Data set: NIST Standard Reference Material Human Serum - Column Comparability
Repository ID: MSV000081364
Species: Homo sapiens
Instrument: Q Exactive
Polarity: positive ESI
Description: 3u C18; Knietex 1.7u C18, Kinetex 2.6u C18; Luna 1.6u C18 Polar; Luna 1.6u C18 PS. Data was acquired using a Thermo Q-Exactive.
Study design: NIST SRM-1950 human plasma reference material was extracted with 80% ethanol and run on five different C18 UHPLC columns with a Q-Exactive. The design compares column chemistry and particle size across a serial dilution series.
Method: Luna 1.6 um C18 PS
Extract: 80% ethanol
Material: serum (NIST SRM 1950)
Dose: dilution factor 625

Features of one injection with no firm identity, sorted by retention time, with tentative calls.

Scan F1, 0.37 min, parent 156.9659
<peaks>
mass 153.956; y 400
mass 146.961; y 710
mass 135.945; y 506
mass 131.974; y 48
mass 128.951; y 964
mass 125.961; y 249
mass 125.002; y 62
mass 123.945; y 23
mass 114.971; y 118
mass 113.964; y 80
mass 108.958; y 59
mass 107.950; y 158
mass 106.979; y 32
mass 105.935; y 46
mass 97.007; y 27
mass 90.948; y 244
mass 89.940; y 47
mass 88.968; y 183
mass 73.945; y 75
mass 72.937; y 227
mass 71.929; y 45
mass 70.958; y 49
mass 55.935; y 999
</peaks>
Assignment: Likely inorganic or metal-containing ion. Estimated probability 0.80.

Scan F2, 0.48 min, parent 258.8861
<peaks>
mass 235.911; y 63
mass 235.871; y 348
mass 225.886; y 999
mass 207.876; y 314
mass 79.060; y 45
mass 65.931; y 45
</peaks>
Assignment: Reads as iron adduct ion (Fe2C4H5NO5+). Estimated probability 0.76.

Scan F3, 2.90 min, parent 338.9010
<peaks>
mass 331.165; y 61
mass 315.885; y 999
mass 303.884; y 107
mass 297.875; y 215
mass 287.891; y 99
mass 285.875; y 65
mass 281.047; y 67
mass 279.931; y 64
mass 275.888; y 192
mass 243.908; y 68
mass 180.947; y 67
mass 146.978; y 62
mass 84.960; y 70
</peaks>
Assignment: Likely inorganic or metal-containing ion. Estimated probability 0.80.

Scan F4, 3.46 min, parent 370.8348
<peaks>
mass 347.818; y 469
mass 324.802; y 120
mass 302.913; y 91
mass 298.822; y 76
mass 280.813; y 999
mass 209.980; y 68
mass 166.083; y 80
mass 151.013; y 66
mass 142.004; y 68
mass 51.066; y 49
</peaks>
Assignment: Likely inorganic or metal-containing ion. Estimated probability 0.80.

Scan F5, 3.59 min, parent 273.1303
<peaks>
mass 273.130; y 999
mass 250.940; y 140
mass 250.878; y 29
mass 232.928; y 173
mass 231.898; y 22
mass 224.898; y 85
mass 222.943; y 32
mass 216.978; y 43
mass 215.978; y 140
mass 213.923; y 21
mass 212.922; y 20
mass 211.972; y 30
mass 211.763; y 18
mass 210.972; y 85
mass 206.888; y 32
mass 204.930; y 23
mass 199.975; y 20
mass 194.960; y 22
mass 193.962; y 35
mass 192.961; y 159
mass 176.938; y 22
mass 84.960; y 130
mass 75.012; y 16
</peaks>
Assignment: Ion formula C11H22NaO6+; adduct and structure open. This ion alone may not settle the call.

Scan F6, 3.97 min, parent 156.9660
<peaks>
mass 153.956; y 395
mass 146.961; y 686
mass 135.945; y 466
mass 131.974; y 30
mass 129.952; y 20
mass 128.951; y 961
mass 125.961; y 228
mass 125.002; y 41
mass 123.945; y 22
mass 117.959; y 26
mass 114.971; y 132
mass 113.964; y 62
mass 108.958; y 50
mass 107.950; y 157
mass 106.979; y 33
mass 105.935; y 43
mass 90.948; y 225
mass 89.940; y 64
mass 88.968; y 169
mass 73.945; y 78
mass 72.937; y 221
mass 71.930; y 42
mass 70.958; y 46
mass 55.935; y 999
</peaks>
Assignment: Likely inorganic or metal-containing ion. Estimated probability 0.80.

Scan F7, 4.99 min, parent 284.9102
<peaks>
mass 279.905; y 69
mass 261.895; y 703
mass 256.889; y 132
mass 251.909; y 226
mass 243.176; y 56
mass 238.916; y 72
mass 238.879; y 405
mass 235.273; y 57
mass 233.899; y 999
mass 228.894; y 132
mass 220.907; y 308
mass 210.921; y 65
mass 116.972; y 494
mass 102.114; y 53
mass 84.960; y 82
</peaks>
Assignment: Likely inorganic or metal-containing ion. Estimated probability 0.80.

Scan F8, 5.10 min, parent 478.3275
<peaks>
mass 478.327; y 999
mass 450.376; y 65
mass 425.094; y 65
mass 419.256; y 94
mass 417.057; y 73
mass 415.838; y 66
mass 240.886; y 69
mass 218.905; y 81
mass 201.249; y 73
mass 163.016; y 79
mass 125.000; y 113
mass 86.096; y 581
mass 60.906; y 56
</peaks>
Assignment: Likely the lipid LPC 16:0 (C24H50NO7P, [M+H-H2O]+). Estimated probability 0.83.
Peak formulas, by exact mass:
- 478.327: C24H49NO6P+ (precursor)
- 419.256: C21H40O6P+ (loss of C3H9N)
- 163.016: C5H8O4P+
- 125.000: C2H6O4P+
- 86.096: C5H12N+

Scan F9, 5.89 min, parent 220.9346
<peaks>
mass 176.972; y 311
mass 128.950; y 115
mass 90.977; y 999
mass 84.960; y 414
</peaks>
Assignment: Likely inorganic or metal-containing ion. Estimated probability 0.80.

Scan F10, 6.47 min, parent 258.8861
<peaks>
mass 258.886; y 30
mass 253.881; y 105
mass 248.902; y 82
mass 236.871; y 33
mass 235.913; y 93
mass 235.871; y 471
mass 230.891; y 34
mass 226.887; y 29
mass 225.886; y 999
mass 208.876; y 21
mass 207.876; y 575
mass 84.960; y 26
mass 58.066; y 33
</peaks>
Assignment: Reads as iron adduct ion (Fe2C4H5NO5+). Estimated probability 0.76.

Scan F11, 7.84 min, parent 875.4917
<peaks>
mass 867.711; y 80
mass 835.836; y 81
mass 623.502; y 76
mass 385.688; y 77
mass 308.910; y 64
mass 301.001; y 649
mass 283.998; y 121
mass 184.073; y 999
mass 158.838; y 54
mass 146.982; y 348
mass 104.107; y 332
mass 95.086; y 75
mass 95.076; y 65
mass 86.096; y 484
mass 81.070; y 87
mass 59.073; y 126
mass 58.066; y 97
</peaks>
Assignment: No formula scored well. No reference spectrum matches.

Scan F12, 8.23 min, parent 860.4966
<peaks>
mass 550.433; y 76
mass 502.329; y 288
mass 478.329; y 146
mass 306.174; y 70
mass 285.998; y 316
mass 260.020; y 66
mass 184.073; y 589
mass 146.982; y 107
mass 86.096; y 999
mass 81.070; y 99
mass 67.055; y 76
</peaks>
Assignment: No formula scored well. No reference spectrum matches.

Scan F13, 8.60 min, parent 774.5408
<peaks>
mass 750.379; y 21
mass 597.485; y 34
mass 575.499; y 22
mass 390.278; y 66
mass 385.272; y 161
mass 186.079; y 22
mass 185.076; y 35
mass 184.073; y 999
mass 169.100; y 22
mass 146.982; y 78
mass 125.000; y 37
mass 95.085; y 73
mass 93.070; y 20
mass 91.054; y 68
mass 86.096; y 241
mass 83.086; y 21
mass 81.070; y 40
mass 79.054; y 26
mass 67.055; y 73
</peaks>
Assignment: Ion C45H77NO7P+, likely [M+H]+ of C45H76NO7P; structure open. Likely class: Glycerophospholipids. Estimated probability 0.86.
Peak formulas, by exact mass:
- 184.073: C5H15NO4P+
- 95.085: C7H11+
- 91.054: C7H7+
- 86.096: C5H12N+
- 81.070: C6H9+
- 67.055: C5H7+

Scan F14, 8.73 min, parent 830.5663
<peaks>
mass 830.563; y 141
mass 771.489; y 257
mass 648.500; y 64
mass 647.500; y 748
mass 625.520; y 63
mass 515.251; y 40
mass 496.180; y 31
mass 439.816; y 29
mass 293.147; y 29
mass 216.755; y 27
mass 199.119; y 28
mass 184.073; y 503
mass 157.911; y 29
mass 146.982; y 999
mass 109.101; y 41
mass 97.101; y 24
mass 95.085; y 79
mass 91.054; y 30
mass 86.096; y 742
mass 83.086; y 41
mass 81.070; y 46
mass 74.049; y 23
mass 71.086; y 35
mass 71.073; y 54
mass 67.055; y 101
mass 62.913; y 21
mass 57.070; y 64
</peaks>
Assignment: Ion C46H82NNaO8P+, likely [M+Na]+ of C46H82NO8P; structure open. Likely class: Glycerophospholipids. Estimated probability 0.90.
Peak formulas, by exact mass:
- 830.563: C46H82NNaO8P+ (precursor)
- 771.489: C43H73NaO8P+ (loss of C3H9N)
- 146.982: C2H5NaO4P+
- 109.101: C8H13+
- 95.085: C7H11+
- 86.096: C5H12N+
- 83.086: C6H11+
- 81.070: C6H9+
- 67.055: C5H7+
- 57.070: C4H9+

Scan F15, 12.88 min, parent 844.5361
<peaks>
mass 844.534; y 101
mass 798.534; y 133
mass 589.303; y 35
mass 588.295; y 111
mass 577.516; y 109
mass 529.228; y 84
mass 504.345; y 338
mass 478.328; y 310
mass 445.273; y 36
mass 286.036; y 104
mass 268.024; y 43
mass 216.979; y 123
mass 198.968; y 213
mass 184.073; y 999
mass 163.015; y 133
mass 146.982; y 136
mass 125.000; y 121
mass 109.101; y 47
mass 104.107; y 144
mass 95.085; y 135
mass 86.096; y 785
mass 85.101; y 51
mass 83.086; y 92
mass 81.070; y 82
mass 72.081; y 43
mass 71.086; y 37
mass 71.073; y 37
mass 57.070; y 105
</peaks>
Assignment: Losses from the precursor: CH2O2 to 798.534. No formula scored well. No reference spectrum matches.
